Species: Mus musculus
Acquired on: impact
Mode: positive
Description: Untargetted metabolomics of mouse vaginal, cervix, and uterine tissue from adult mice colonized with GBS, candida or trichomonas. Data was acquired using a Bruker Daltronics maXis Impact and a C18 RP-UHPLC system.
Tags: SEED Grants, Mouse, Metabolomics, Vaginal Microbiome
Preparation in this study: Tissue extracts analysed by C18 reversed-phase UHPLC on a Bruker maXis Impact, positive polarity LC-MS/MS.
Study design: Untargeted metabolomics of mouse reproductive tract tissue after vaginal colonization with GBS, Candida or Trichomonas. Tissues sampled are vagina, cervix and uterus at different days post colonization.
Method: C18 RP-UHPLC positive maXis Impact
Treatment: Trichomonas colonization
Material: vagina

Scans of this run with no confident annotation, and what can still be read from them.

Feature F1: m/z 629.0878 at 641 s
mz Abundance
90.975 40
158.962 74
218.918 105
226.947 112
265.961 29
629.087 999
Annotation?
Reads as inorganic or metal-containing ion. Confidence 0.80.

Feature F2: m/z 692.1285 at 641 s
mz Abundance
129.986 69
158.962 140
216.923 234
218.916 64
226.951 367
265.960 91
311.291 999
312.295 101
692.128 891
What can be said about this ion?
Reads as inorganic or metal-containing ion. Confidence 0.80.

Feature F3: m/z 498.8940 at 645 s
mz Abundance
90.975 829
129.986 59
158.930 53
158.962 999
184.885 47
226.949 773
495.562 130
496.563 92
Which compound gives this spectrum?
Reads as inorganic or metal-containing ion. Confidence 0.80.
